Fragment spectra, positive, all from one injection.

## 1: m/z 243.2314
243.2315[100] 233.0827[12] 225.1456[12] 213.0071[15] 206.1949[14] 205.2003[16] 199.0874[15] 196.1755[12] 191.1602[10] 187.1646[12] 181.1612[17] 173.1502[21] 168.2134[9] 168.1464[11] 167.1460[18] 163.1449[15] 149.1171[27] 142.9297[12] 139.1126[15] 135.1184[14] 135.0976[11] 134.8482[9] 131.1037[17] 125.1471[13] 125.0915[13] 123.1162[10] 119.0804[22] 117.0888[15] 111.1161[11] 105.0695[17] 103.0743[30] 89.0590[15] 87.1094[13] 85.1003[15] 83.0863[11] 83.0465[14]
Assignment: Tentative composition C15H31O2+. Much of the strong signal is not assigned to this ion. RT = 7.4 min

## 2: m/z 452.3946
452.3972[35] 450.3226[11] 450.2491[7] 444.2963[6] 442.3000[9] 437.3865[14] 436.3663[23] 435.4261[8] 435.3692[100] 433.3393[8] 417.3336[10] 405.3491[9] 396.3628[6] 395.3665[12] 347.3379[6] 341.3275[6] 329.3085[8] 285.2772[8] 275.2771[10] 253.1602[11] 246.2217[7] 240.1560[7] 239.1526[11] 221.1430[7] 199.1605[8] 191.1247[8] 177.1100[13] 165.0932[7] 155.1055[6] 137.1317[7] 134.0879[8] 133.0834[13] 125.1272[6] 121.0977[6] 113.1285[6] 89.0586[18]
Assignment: The ion is C24H54NO6+. A better scan would help confirm this. RT = 7.5 min

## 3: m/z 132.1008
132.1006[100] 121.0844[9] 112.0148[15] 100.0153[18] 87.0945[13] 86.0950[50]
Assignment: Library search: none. No formula scored well. Losses from the precursor: CH2O2 to 86.0950. RT = 7.6 min

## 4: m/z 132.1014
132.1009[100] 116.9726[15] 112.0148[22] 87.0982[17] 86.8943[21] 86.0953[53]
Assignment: Ion C6H14NO2+, likely [M+H]+ of C6H13NO2; structure open. RT = 7.6 min

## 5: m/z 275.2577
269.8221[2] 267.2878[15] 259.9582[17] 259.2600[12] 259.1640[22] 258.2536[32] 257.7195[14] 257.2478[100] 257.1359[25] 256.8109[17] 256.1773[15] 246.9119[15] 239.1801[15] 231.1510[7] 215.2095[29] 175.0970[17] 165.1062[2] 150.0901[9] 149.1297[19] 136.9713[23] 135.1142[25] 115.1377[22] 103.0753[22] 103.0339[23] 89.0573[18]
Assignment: Tentative composition C16H35O3+. A better scan would help confirm this. Much of the strong signal is not assigned to this ion. RT = 7.8 min

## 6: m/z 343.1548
341.3989[8] 341.3107[8] 341.2740[7] 328.3117[11] 327.1997[9] 325.2824[7] 325.2358[9] 311.1910[11] 309.2061[9] 299.2903[9] 299.2574[16] 288.1839[7] 279.2278[7] 263.2758[10] 256.1833[9] 217.1205[10](C14H17O2+) 209.1202[14] 204.0943[9] 203.1837[10] 191.1906[12] 188.0891[13] 173.1320[9](C13H17+) 169.1637[7] 164.0797[17] 163.0741[100](C10H11O2+) 150.1020[8] 136.0490[7] 133.0979[11] 127.1141[7] 111.0262[8] 109.0992[11] 106.0356[9] 105.0328[30](C7H5O+) 99.0436[11](C5H7O2+) 97.0987[7] 96.0867[7]
Assignment: Tentatively Di(propylene glycol) dibenzoate, CC(COCC(C)OC(=O)c1ccccc1)OC(=O)c1ccccc1 or a related isomer (C20H22O5, [M+H]+). Estimated probability 0.64. RT = 7.9 min.
Candidates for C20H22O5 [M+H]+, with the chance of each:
- Di(propylene glycol) dibenzoate, CC(COCC(C)OC(=O)c1ccccc1)OC(=O)c1ccccc1 0.43
- 3-(3-benzoyloxypropoxy)propyl benzoate, O=C(OCCCOCCCOC(=O)c1ccccc1)c1ccccc1 0.09
- 2-(2-benzoyloxypropoxy)propyl benzoate, CC(COC(=O)c1ccccc1)OCC(C)OC(=O)c1ccccc1 0.08
- something else 0.40

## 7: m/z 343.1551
341.3933[7] 341.3342[6] 341.2973[9] 341.1897[7] 329.1263[8] 327.2825[6] 326.1902[6] 313.1263[7] 311.2192[10] 309.2061[9] 302.2064[6] 299.2668[7] 293.2102[8] 284.2929[9] 281.2478[14] 279.2279[9] 267.0177[6] 257.0431[7](C14H9O5+) 236.1307[6] 201.1319[10] 191.1797[6] 181.1561[9] 179.1816[6] 173.1138[8] 165.1187[6] 164.0826[12](C10H12O2+•) 163.1476[6](C12H19+) 163.0746[100](C10H11O2+) 141.1483[8] 132.1086[9] 121.0985[8] 118.0826[7] 109.1034[6] 107.0842[6](C8H11+) 105.0332[27](C7H5O+) 97.1301[7]
Assignment: [M+H]+ of C20H22O5; probably Di(propylene glycol) dibenzoate, CC(COCC(C)OC(=O)c1ccccc1)OC(=O)c1ccccc1 or a near isomer. Estimated probability 0.74. RT = 7.9 min.
Candidates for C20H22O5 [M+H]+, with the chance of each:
- Di(propylene glycol) dibenzoate, CC(COCC(C)OC(=O)c1ccccc1)OC(=O)c1ccccc1 0.43
- 3-(3-benzoyloxypropoxy)propyl benzoate, O=C(OCCCOCCCOC(=O)c1ccccc1)c1ccccc1 0.08
- 2-(2-benzoyloxypropoxy)propyl benzoate, CC(COC(=O)c1ccccc1)OCC(C)OC(=O)c1ccccc1 0.07
- something else 0.42

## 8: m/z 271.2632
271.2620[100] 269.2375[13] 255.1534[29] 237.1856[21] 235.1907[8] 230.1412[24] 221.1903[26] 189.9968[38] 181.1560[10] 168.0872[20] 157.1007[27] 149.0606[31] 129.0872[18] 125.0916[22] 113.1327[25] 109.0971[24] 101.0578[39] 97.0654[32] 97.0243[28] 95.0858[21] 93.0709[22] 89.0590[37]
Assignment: Tentative composition C17H35O2+. RT = 8.0 min

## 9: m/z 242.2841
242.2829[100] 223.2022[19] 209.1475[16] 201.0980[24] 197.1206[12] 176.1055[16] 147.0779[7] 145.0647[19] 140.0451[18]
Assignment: Tentative composition C16H36N+. RT = 8.0 min

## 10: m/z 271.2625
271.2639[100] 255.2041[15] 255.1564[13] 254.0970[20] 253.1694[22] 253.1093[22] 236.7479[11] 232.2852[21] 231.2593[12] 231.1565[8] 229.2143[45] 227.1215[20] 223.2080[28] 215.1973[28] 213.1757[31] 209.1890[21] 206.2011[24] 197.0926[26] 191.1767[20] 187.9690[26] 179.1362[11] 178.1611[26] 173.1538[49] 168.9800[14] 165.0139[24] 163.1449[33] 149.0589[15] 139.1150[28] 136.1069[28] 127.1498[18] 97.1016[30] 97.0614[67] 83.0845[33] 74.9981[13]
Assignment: Tentative composition C17H35O2+. Much of the strong signal is not assigned to this ion. RT = 8.0 min

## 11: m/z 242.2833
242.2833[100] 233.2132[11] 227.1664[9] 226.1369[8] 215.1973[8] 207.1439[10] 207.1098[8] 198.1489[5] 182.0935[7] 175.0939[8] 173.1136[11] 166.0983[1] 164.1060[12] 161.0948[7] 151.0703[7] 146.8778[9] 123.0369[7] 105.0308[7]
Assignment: Tentative composition C16H36N+. A better scan would help confirm this. RT = 8.0 min

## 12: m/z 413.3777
413.3790[100](precursor) 411.3664[4] 396.3709[13] 395.3673[50](C29H47+) 379.3347[4](C28H43+) 327.3038[5](C24H39+) 311.2702[4](C23H35+) 283.2404[4](C21H31+) 259.2033[5](C18H27O+) 256.2128[4] 255.2094[7](C19H27+) 233.2275[4] 229.1932[4](C17H25+) 219.1753[4] 213.1663[9] 201.1641[7](C15H21+) 191.1402[5] 187.1457[7] 177.1647[4] 177.1254[9] 173.1305[9] 163.1525[4] 162.1349[4] 161.1315[7](C12H17+) 159.1161[11](C12H15+) 157.1024[4] 151.1080[5] 149.1310[4](C11H17+) 147.1178[5] 145.1017[5] 135.1175[5] 131.0839[4] 111.1157[7](C8H15+) 105.0687[5](C8H9+) 97.1036[4] 95.0839[5]
Assignment: The ion is C29H49O+. A better scan would help confirm this. Estimated probability 0.97. RT = 8.0 min.
Candidates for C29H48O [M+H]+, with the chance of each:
- 24-Methylenelophenol, C=C(CCC(C)C1CCC2C3=CCC4C(C)C(O)CCC4(C)C3CCC21C)C(C)C 0.21
- CC(C)CCCC(C)C1CCC2C3=CC=C4C(C)(C)C(O)CCC4(C)C3CCC21C 0.12
- CC=C1CC2(C)C(=CCC3C2CCC2(C)C(C(C)CCCC(C)C)CCC32)CC1O 0.04
- something else 0.63

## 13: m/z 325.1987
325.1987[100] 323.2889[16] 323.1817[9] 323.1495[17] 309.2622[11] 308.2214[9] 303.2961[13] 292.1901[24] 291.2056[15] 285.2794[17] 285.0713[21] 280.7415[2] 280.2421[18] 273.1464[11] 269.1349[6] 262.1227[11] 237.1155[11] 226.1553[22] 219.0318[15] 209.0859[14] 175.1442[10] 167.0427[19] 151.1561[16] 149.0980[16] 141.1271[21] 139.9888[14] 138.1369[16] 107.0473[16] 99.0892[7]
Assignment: The ion is C16H30NaO5+. A better scan would help confirm this. Much of the strong signal is not assigned to this ion. RT = 8.1 min

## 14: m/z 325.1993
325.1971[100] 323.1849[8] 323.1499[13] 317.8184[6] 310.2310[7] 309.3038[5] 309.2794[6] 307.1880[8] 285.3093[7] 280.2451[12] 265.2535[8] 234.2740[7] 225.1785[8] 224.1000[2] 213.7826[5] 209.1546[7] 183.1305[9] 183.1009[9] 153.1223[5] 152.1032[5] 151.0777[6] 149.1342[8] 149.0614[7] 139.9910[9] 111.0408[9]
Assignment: The ion is C16H30NaO5+. RT = 8.2 min

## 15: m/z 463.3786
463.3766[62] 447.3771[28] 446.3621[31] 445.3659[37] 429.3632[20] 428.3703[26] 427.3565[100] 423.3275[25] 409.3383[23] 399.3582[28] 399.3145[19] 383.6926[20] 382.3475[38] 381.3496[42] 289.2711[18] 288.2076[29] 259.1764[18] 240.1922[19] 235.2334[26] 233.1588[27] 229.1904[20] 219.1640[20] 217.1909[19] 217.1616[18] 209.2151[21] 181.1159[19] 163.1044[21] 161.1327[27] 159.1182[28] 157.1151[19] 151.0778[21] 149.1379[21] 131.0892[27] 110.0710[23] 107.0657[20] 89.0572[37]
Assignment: The ion is C29H51O4+. Much of the strong signal is not assigned to this ion. RT = 8.2 min

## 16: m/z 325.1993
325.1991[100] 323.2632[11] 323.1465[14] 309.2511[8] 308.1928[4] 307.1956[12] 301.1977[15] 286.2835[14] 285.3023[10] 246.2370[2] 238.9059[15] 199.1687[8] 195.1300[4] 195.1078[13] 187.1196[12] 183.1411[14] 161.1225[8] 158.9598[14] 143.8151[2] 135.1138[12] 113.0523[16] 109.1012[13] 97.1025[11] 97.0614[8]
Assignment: The ion is C16H30NaO5+. A better scan would help confirm this. RT = 8.2 min

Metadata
Species: Homo sapiens
Mass spectrometer: maXis
Preparation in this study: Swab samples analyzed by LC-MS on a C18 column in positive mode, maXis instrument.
Material: skin swab, eye
Method: C18 column, positive mode, maXis
Title: Surferbiome London
Repository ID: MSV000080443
